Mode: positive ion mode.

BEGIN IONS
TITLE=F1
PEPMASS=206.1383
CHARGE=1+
206.1363 100 C9H20NO4+ (precursor)
174.1114 5 C8H16NO3+ (loss of CH4O)
116.0520 3
147.0643 3 C6H11O4+ (loss of C3H9N)
118.0477 3
118.0853 2 C5H12NO2+ (loss of C4H8O2)
75.0434 2 C3H7O2+
69.0329 1 C4H5O+
98.0591 1 C5H8NO+
62.0594 1 C2H8NO+
142.0850 1 C7H12NO2+ (loss of C2H8O2)
87.0432 1 C4H7O2+
146.0590 1
156.1005 1 C8H14NO2+ (loss of CH6O2)
74.0592 1 C3H8NO+
116.0689 1 C5H10NO2+ (loss of C4H10O2)
88.0745 1 C4H10NO+
88.0207 1
END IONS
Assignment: Ion formula probably C9H20NO4+. RT = 0.9 min

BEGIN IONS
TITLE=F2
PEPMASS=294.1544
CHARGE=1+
262.1268 100 C11H20NO6+ (loss of CH4O)
244.1164 31 C11H18NO5+ (loss of CH6O2)
276.0814 10
226.1063 9 C11H16NO4+ (loss of CH8O3)
160.0928 8
168.1004 7 C9H14NO2+
248.0893 5
276.1229 5
277.1180 4
230.0992 4
230.0780 3
140.0662 3
148.0718 3
184.0928 3
212.0883 3
END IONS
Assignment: C12H24NO7+; most likely C12H23NO7 as [M+H]+. No structure assigned. RT = 1.2 min.
Chance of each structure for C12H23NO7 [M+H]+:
- COC1OC(C)C(NC(=O)C(O)CCO)C(O)C1OC: 0.08
- COC1OC(CO)C(O)C(O)C1CC1NCC(O)C1O: 0.07
- not listed: 0.85

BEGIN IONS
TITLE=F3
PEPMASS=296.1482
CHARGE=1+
296.1479 100 C15H22NO5+ (precursor)
236.1263 8 C13H18NO3+ (loss of C2H4O2)
238.1056 6 C12H16NO4+ (loss of C3H6O)
88.0384 5 C3H6NO2+
278.0971 3
136.0605 2
278.1382 2
218.1156 2 C13H16NO2+ (loss of C2H6O3)
178.0844 1 C10H12NO2+
191.1055 1 C12H15O2+
254.1376 1 C13H20NO4+ (loss of C2H2O)
151.0743 1 C9H11O2+
260.0893 1
194.1160 1 C11H16NO2+
250.1064 1
232.0959 1 C13H14NO3+ (loss of C2H8O2)
250.0693 1
160.0746 1 C10H10NO+
279.0982 1
278.1746 1
264.0844 1
278.0627 1
END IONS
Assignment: Ion formula probably C15H22NO5+. RT = 1.4 min

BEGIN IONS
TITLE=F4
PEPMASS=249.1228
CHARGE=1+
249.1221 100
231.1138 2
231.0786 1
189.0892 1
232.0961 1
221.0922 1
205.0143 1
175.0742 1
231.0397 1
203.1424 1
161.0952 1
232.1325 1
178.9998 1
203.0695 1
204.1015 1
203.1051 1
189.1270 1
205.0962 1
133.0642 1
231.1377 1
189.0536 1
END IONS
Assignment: Ion formula probably C13H17N2O3+. This scan alone may not settle the call. RT = 1.6 min

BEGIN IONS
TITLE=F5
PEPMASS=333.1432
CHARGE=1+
333.1438 100 C17H21N2O5+ (precursor)
315.1315 19 C17H19N2O4+ (loss of H2O)
301.1160 9 C16H17N2O4+ (loss of CH4O)
315.0969 2
283.1061 2 C16H15N2O3+ (loss of CH6O2)
273.1223 2
315.1617 1
305.1472 1 C16H21N2O4+ (loss of CO)
289.1188 1
287.1378 1
289.1499 1
287.1042 1
305.1135 1
255.1147 1
315.0623 1
288.1596 1
END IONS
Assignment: C17H21N2O5+; most likely C17H20N2O5 as [M+H]+. No structure assigned. RT = 2.4 min

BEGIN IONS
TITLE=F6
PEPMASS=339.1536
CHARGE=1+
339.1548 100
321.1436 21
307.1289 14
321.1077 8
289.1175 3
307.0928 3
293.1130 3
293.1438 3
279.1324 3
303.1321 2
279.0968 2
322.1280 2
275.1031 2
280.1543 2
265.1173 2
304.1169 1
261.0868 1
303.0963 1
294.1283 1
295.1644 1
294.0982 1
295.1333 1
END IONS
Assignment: Neutral losses: 2 H2O to 303.1321, C2H4O2 to 279.1324. RT = 2.7 min

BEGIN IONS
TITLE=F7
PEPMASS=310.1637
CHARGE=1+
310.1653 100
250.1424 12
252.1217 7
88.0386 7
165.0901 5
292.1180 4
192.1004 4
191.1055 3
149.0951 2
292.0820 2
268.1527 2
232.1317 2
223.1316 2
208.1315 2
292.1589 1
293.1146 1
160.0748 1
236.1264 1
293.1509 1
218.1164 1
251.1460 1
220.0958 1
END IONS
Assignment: Formula candidates: C16H24NO5+ (76% of fragment height). Under C16H24NO5+: peaks explained: 268.1527 C14H22NO4+, 252.1217 C13H18NO4+, 250.1424 C14H20NO3+, 236.1264 C13H18NO3+, 232.1317 C14H18NO2+, 223.1316 C13H19O3+, 220.0958 C12H14NO3+, 218.1164 C13H16NO2+, 208.1315 C12H18NO2+, 192.1004 C11H14NO2+, 191.1055 C12H15O2+, 165.0901 C10H13O2+, 160.0748 C10H10NO+, 149.0951 C10H13O+, 88.0386 C3H6NO2+. Neutral losses: C2H2O to 268.1527, C2H4O2 to 250.1424. RT = 2.8 min

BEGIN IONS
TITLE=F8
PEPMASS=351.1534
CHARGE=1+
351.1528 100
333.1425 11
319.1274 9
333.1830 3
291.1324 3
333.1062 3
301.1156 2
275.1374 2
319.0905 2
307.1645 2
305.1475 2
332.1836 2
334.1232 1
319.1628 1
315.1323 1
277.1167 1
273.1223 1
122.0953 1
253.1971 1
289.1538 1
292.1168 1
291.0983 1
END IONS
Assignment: Likely metal adduct ion. RT = 3.1 min

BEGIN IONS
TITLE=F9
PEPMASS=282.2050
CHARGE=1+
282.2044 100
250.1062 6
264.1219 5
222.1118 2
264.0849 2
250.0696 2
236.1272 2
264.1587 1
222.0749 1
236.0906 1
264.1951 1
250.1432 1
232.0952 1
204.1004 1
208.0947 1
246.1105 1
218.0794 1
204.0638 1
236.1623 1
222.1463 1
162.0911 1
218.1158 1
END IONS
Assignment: Ion formula probably C16H28NO3+. The call may need more than this one scan. RT = 3.3 min

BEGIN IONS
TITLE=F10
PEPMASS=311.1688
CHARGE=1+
117.0537 100 C5H9O3+
89.0589 22 C4H9O2+
133.0851 13 C6H13O3+
212.1268 5
59.0486 4 C3H7O+
118.0570 4
161.0798 4
294.0972 3
294.1306 3
294.2040 3
END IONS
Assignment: Tentatively COC(=O)COCCOCCOCCOCCOCCO (C13H26O8, [M+H]+). Class: Carboxylic acids and derivatives. RT = 3.4 min.
Chance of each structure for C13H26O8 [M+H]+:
- COC(=O)COCCOCCOCCOCCOCCO: 0.62
- not listed: 0.38

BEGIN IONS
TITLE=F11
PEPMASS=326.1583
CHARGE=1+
280.1528 100 C15H22NO4+ (loss of CH2O2)
326.1573 92 C16H24NO6+ (precursor)
308.1148 38
308.1464 37 C16H22NO5+ (loss of H2O)
262.1420 29 C15H20NO3+ (loss of CH2O2 + H2O)
294.0947 25
266.1369 22 C14H20NO4+ (loss of C2H4O2)
294.1313 20 C15H20NO5+ (loss of CH4O)
276.1214 18 C15H18NO4+ (loss of CH6O2)
266.0995 17 C13H16NO5+ (loss of C3H8O)
248.1263 17 C14H18NO3+ (loss of C2H6O3)
234.1110 16 C13H16NO3+ (loss of C3H8O3)
280.1160 14 C14H18NO5+ (loss of C2H6O)
248.0901 14 C13H14NO4+ (loss of C3H10O2)
202.1212 14 C13H16NO+
308.1825 12
207.1366 10 C13H19O2+
203.1054 10 C13H15O2+
276.0852 10
262.1057 9 C14H16NO4+ (loss of C2H8O2)
290.1003 9
140.0697 9 C7H10NO2+
END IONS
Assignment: C16H24NO6+; most likely C16H23NO6 as [M+H]+. No structure assigned. RT = 3.6 min.
Chance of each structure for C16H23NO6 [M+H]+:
- COC(=O)CC1C(C(C)=CC=CC(C)C(=O)O)CNC1C(=O)O (in silico): 0.09
- CC(=CC=CC(C)(C)C(=O)O)C1CNC(C(=O)O)C1CC(=O)O: 0.06
- COC(=O)C(C)C=CC=C(C)C1CNC(C(=O)O)C1CC(=O)O (in silico): 0.03
- not listed: 0.82

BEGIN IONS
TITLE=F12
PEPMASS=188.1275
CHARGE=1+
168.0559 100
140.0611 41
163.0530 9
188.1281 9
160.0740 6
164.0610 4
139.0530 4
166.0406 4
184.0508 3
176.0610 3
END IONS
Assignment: Ion formula probably C9H18NO3+. May be an in-source fragment. RT = 4.0 min

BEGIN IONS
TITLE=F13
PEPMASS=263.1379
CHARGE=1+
263.1371 100 C14H19N2O3+ (precursor)
231.1115 4 C13H15N2O2+ (loss of CH4O)
231.1472 4
125.0828 3
124.0749 2 C7H10NO+
203.1042 2 C13H15O2+ (loss of CH4N2O)
203.0663 2
235.1120 2
217.1196 2
152.0700 2 C8H10NO2+
117.0537 2 C5H9O3+
245.1212 1
217.0824 1
189.0893 1 C12H13O2+ (loss of C2H6N2O)
245.0410 1
175.0737 1 C11H11O2+ (loss of C3H8N2O)
231.0752 1
245.0907 1
246.1099 1 C14H16NO3+ (loss of NH3)
203.0847 1
189.1254 1 C13H17O+ (loss of CH2N2O2)
235.0734 1
END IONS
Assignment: Ion formula probably C14H19N2O3+. Another ion of the same compound would help confirm this. RT = 4.1 min

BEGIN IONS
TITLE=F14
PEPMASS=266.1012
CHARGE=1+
266.1007 100 C13H16NO5+ (precursor)
234.0747 7 C12H12NO4+ (loss of CH4O)
182.0482 6
248.0900 6 C13H14NO4+ (loss of H2O)
234.1107 4
206.0790 4 C11H12NO3+ (loss of C2H4O2)
248.1275 2
234.1304 2
220.0941 2 C12H14NO3+ (loss of CH2O2)
248.1090 2
206.1155 2
220.1319 1
248.1610 1
192.0631 1 C10H10NO3+ (loss of C3H6O2)
238.1060 1 C12H16NO4+ (loss of CO)
234.0412 1
248.0560 1
177.0536 1 C10H9O3+ (loss of C3H7NO2)
142.0853 1 C7H12NO2+
178.0843 1 C10H12NO2+ (loss of C3H4O3)
216.0641 1 C12H10NO3+ (loss of CH6O2)
231.0683 1
END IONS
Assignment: Ion formula probably C13H16NO5+. RT = 4.1 min

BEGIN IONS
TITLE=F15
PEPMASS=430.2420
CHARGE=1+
216.1214 100 C10H18NO4+
123.1159 29 C9H15+
176.0909 9 C7H14NO4+
115.0380 6 C5H7O3+ (*C(=O)CCC(=O)OC)
242.1356 5
159.0645 4 C7H11O4+ (*CCOC(=O)CCC(=O)OC)
END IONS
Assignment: Likely COC(=O)CCC(=O)OCCN1C(C)(C)CC(OC(=O)CCC(=O)OC)CC1(C)C (C21H35NO8, [M+H]+). RT = 4.2 min.
Chance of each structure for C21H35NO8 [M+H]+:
- COC(=O)CCC(=O)OCCN1C(C)(C)CC(OC(=O)CCC(=O)OC)CC1(C)C: 0.76
- not listed: 0.24

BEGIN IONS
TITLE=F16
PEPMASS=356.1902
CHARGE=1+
117.0537 100 C5H9O3+
161.0799 10 C7H13O4+
END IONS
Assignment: Tentatively COC(=O)COCCOCCOCCOCCOCC(=O)OC (C14H26O9, [M+NH4]+). RT = 4.3 min.
Chance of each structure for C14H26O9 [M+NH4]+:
- COC(=O)COCCOCCOCCOCCOCC(=O)OC: 0.64
- O=C(O)CCOCCOCCOCCOCCOCCC(=O)O: 0.09
- not listed: 0.27

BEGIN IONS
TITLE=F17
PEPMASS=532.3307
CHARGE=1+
117.0537 100 C5H9O3+
89.0589 52 C4H9O2+
133.0849 48 C6H13O3+
514.2058 40
500.1599 28
514.1598 25
500.1856 24
472.1600 22
182.1522 22 C11H20NO+
470.1782 15
454.1416 15
161.0788 14 C7H13O4+
482.1404 14
191.0671 14
119.0847 14 C9H11+
182.0801 12 C9H12NO3+
187.0726 11
189.0886 9 C12H13O2+
177.1105 9 C8H17O4+
155.0685 9 C8H11O3+
87.0427 9 C4H7O2+
197.0784 9 C10H13O4+
END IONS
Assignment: Ion formula probably C23H50NO12+. RT = 4.3 min

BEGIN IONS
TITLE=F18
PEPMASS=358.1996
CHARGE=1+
358.1979 100 C21H28NO4+ (precursor)
148.1109 22 C10H14N+
326.1219 6
140.1059 6 C8H14NO+
255.0818 3
219.0584 2
280.1172 2
145.0217 2
266.0977 2
312.1177 2
340.1123 2
284.1101 1
340.1524 1
294.0939 1
330.1340 1
205.0950 1
308.1119 1
298.1065 1
220.0941 1 C12H14NO3+
298.1265 1
86.0956 1 C5H12N+
295.1158 1
END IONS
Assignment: Composition C21H28NO4+; not identified further. This scan alone may not settle the call. RT = 4.4 min

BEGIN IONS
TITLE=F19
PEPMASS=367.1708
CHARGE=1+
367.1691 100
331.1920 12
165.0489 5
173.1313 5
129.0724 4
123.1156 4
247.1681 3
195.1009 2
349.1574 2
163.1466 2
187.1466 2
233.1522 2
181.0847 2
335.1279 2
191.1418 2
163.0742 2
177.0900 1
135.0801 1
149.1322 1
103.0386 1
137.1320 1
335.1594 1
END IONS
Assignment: Neutral losses: HCl to 331.1920. By mass alone: 173.1313 C13H17+, 163.1466 C12H19+, 123.1156 C9H15+, 103.0386 C4H7O3+. RT = 4.7 min

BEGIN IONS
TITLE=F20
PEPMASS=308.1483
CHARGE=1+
308.1486 100 C16H22NO5+ (precursor)
258.1108 65 C15H16NO3+ (loss of CH6O2)
276.1227 45
276.0848 18
290.1387 13
248.1262 12 C14H18NO3+ (loss of C2H4O2)
262.1419 10 C15H20NO3+ (loss of CH2O2)
248.0899 9 C13H14NO4+ (loss of C3H8O)
150.0903 8 C9H12NO+
290.1024 7
230.1156 6 C14H16NO2+ (loss of C2H6O3)
234.0749 6 C12H12NO4+ (loss of C4H10O)
234.1108 5 C13H16NO3+ (loss of C3H6O2)
144.0644 4 C6H10NO3+
153.0541 4 C8H9O3+
262.1047 4 C14H16NO4+ (loss of C2H6O)
290.1789 4
258.0753 3
220.0948 3 C12H14NO3+ (loss of C4H8O2)
165.0724 3
138.0899 3 C8H12NO+
230.0779 3
END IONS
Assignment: C16H22NO5+; most likely C16H21NO5 as [M+H]+. No structure assigned. RT = 5.0 min

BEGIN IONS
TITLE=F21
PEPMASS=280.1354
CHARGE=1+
280.1351 100 C15H22NO2S+ (precursor)
165.0723 39 C10H13S+
128.1061 10 C7H14NO+ (*C(C)(C)N1CCOCC1)
88.0750 9 C4H10NO+ (*N1CCOCC1)
248.1266 7
248.0904 7
220.0953 7
235.1087 4
193.0670 4 C11H13OS+ (*C(C)(C)C(=O)c1ccc(SC)cc1)
262.1055 4
217.0985 2
234.1072 2
220.1316 2 C13H18NO2+ (loss of C2H4S)
262.1425 2
206.0795 2
146.0710 1
234.1480 1
181.1210 1
163.1100 1
END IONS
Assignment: Likely 2-Methyl-4'-(methylthio)-2-morpholinopropiophenone, CSc1ccc(C(=O)C(C)(C)N2CCOCC2)cc1 (C15H21NO2S, [M+H]+). RT = 5.0 min.
Chance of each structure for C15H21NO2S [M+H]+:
- 2-Methyl-4'-(methylthio)-2-morpholinopropiophenone, CSc1ccc(C(=O)C(C)(C)N2CCOCC2)cc1: 0.82
- CSc1cccc(C(=O)C(C)(C)N2CCOCC2)c1: 0.03
- not listed: 0.15

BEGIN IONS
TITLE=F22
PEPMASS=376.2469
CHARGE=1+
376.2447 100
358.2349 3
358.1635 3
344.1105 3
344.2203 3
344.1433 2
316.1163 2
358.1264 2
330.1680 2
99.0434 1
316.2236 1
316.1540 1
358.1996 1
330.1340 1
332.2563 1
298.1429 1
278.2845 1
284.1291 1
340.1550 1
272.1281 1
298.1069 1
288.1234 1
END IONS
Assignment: Composition C22H34NO4+; not identified further. RT = 5.0 min

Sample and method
Source given for the study: environmental samples
Instrument: LTQ Orbitrap Elite
Material: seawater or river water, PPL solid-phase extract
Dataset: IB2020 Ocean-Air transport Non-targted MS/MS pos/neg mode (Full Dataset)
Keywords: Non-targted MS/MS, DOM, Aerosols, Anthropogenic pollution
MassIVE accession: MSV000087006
